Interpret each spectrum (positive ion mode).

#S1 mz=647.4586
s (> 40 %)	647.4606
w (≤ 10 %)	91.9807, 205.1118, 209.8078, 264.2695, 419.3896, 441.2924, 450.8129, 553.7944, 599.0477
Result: Tentative composition C42H64O3P+. The spectrum may be mixed. It comes off at 578 s. Energy setting: 23.

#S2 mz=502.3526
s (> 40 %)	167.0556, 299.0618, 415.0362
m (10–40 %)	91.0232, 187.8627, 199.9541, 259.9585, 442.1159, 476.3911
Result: Likely siloxane background ion. A better scan would help confirm this. Confidence 0.93. It comes off at 579 s. Energy setting: 23.

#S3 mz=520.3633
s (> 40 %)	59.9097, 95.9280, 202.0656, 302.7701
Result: Tentative composition C30H50NO6+. Some main peaks are unassigned, so the spectrum may be mixed. It comes off at 579 s. Energy setting: 23.

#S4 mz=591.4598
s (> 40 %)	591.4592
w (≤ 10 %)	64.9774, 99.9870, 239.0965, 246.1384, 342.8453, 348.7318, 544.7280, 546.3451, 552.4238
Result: Tentative composition C34H64NaO6+. A better scan would help confirm this. It comes off at 581 s. Energy setting: 23.

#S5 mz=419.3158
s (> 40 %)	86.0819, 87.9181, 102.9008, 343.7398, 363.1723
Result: Tentative composition C26H43O4+. A better scan would help confirm this. Some main peaks are unassigned, so the spectrum may be mixed. It comes off at 582 s. Energy setting: 23.

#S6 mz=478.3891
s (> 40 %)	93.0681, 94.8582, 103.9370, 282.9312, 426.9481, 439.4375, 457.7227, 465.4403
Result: Tentative composition C29H52NO4+. A better scan would help confirm this. Some main peaks are unassigned, so the spectrum may be mixed. The spectrum may be mixed. It comes off at 582 s. Energy setting: 23.

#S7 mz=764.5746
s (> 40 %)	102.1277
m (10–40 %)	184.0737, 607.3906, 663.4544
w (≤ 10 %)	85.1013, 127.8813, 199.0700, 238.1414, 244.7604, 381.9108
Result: No confident match or formula. It comes off at 582 s. Energy setting: 23.

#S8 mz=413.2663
s (> 40 %)	413.2661 [precursor]
w (≤ 10 %)	63.9123, 99.0554, 189.0161 [C8H6NaO4+], 215.9061, 238.0461, 301.1410 [C16H22NaO4+]
Result: Tentatively Dioctyl Phthalate, CCCCCCCCOC(=O)c1ccccc1C(=O)OCCCCCCCC or a related isomer (C24H38O4, [M+Na]+). Class: Benzene and substituted derivatives. Confidence 0.61. It comes off at 583 s. Energy setting: 23.
Structure candidates for C24H38O4 [M+Na]+, most likely first: Dioctyl Phthalate, CCCCCCCCOC(=O)c1ccccc1C(=O)OCCCCCCCC, p=0.61; Diisooctyl phthalate, CC(C)CCCCCOC(=O)c1ccccc1C(=O)OCCCCCC(C)C, p=0.14; not listed, p=0.25

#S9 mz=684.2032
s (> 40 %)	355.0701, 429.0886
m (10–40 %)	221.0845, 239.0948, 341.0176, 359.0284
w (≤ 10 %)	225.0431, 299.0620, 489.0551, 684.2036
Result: Likely siloxane background ion. Confidence 0.95. It comes off at 583 s. Energy setting: 23.

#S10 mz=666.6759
s (> 40 %)	648.6655 [C43H86NO2+ loss of H2O]
m (10–40 %)	666.6808 [precursor]
w (≤ 10 %)	202.0889, 280.2999, 284.2946, 298.3105 [C19H40NO+], 316.3213, 368.3887 [C24H50NO+], 630.6531, 649.6683
Result: Tentatively the lipid Cer 43:0;O2 (C43H87NO3, [M+H]+). Confidence 0.62. It comes off at 583 s. Energy setting: 23.

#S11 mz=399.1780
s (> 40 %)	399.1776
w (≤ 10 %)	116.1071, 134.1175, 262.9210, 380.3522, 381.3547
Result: Unassigned. It comes off at 584 s. Energy setting: 23.

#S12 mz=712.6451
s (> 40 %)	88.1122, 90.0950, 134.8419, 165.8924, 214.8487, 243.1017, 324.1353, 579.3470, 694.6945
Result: Tentative composition C43H86NO6+. Some main peaks are unassigned, so the spectrum may be mixed. It comes off at 585 s. Energy setting: 23.

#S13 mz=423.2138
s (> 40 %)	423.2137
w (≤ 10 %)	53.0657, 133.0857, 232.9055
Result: Tentative composition C24H32NaO5+. Another ion of the same compound would help confirm this. It comes off at 585 s. Energy setting: 23.

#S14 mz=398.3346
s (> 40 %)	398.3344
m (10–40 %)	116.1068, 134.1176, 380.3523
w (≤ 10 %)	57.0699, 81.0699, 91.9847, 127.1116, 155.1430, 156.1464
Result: The ion is C24H45O4+. What was isolated is the M+1 isotope of that ion. It comes off at 585 s. Energy setting: 23.

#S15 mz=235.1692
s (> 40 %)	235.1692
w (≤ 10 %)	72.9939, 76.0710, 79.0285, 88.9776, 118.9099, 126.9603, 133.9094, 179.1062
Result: Ion C15H23O2+, likely [M+H]+ of C15H22O2; structure open. It comes off at 586 s. Energy setting: 23.

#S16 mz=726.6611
s (> 40 %)	102.1277, 726.6570 [precursor]
m (10–40 %)	98.0119, 106.9462, 164.0551 [C5H10NO5+], 444.4345, 447.1962, 468.1451
Result: The ion is C44H88NO6+. Class: Glycerolipids. A better scan would help confirm this. Confidence 0.98. It comes off at 586 s. Energy setting: 23.

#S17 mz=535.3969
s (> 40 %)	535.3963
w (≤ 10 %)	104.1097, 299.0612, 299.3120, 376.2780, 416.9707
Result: Tentative composition C30H56NaO6+. A better scan would help confirm this. It comes off at 587 s. Energy setting: 23.

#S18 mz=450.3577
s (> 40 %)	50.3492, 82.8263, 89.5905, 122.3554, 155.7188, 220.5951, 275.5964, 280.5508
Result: Tentative composition C27H48NO4+. A better scan would help confirm this. Some main peaks are unassigned, so the spectrum may be mixed. It comes off at 587 s. Energy setting: 23.

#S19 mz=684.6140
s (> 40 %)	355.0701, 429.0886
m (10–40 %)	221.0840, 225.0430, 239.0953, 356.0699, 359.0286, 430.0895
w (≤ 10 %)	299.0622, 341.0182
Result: Likely siloxane background ion. Confidence 0.95. The spectrum may be mixed. It comes off at 588 s. Energy setting: 23.

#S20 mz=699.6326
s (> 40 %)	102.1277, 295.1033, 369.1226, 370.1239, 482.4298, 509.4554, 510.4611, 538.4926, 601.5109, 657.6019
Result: The ion is C42H84NO6+. What was isolated is the M+1 isotope of that ion. It comes off at 588 s. Energy setting: 23.

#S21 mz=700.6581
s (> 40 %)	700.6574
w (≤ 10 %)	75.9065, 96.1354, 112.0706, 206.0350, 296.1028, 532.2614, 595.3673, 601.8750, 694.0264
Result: Tentative composition C44H87NNaO3+. Another ion of the same compound would help confirm this. The spectrum may be mixed. It comes off at 589 s. Energy setting: 23.

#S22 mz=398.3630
s (> 40 %)	134.1176 [C6H16NO2+], 380.3523 [C24H46NO2+ loss of H2O], 398.3636 [precursor]
m (10–40 %)	57.0699 [C4H9+], 81.0699 [C6H9+], 116.1070 [C6H14NO+], 127.1119 [C8H15O+], 155.1431 [C10H19O+], 156.1466
w (≤ 10 %)	323.2932
Result: Tentatively the lipid FA 18:1 amide of diisopropanolamine (C24H47NO3, [M+H]+). Confidence 0.58. The spectrum may be mixed. It comes off at 589 s. Energy setting: 23.

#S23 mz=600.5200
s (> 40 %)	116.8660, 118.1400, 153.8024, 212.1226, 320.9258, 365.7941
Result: Likely inorganic or metal-containing ion. Confidence 0.65. It comes off at 590 s. Energy setting: 23.

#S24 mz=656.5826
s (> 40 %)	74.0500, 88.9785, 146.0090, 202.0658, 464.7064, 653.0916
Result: Tentative composition C39H78NO6+. A better scan would help confirm this. Some main peaks are unassigned, so the spectrum may be mixed. It comes off at 590 s. Energy setting: 23.

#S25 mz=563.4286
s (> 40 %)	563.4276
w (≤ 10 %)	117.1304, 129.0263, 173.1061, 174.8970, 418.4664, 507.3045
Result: Tentative composition C32H60NaO6+. Another ion of the same compound would help confirm this. It comes off at 591 s. Energy setting: 23.

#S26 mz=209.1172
s (> 40 %)	135.0804 [C9H11O+ loss of C3H6O2], 209.1172 [precursor]
w (≤ 10 %)	67.0361, 149.0234, 174.0153, 202.0657
Result: Ion C12H17O3+, likely [M+H]+ of C12H16O3; structure open. Confidence 0.77. It comes off at 591 s. Energy setting: 23.

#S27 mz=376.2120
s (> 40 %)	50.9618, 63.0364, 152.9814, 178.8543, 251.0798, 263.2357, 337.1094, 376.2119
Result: Tentative composition C21H30NO5+. A better scan would help confirm this. Some main peaks are unassigned, so the spectrum may be mixed. It comes off at 591 s. Energy setting: 23.

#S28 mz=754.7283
s (> 40 %)	102.1276 [C6H16N+]
m (10–40 %)	184.0735, 695.4653, 736.7189 [C47H94NO4+ loss of H2O]
w (≤ 10 %)	88.9784, 123.8387, 123.8971, 160.0572, 225.2578 [C16H33+], 375.3524
Result: Likely the lipid Cer 47:0;O4 (C47H95NO5, [M+H]+). Confidence 0.87. The spectrum may be mixed. It comes off at 593 s. Energy setting: 23.

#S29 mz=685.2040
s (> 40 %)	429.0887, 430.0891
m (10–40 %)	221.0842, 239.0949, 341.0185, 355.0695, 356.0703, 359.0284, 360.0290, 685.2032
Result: Likely siloxane background ion. Confidence 0.95. It comes off at 594 s. Energy setting: 23.

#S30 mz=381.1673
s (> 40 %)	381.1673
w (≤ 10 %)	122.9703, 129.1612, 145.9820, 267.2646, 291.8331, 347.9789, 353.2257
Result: Tentative composition C21H26NaO5+. Another ion of the same compound would help confirm this. It comes off at 594 s. Energy setting: 23.

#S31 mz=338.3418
s (> 40 %)	338.3416 [precursor]
m (10–40 %)	321.3153 [C22H41O+ loss of NH3]
w (≤ 10 %)	57.0699 [C4H9+], 61.0356, 97.1010 [C7H13+], 111.1167 [C8H15+], 128.1067 [C7H14NO+], 189.0749, 303.3055 [C22H39+ loss of H2O + NH3], 309.7213
Result: Ion C22H44NO+, likely [M+H]+ of C22H43NO; structure open. Confidence 0.84. It comes off at 595 s. Energy setting: 23.

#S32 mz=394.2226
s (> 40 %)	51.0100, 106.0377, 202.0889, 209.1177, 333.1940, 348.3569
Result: Tentative composition C21H32NO6+. Another ion of the same compound would help confirm this. It comes off at 595 s. Energy setting: 23.

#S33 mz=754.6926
s (> 40 %)	102.1276 [C6H16N+]
m (10–40 %)	184.0734 [C9H12O4+•], 202.0656
w (≤ 10 %)	144.1266, 631.4700, 669.8803, 736.7146
Result: Tentative composition C46H92NO6+. A better scan would help confirm this. Confidence 0.87. It comes off at 595 s. Energy setting: 23.

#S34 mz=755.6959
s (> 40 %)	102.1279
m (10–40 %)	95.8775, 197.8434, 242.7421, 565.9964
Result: Tentative composition C46H92NO6+. What was isolated is the M+1 isotope of that ion. Confidence 0.86. It comes off at 595 s. Energy setting: 23.

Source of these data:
Organism: Homo sapiens
MS platform: Thermo Orbitrap Exploris 240
Preparation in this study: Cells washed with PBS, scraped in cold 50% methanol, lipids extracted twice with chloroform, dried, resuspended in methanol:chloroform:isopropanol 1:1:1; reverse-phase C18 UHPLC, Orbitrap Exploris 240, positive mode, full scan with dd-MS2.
Time: 48 hours post infection
Treatment: mock infection
Strain: HFF-hTERT fibroblasts
Material: cultured fibroblast cells
Sample: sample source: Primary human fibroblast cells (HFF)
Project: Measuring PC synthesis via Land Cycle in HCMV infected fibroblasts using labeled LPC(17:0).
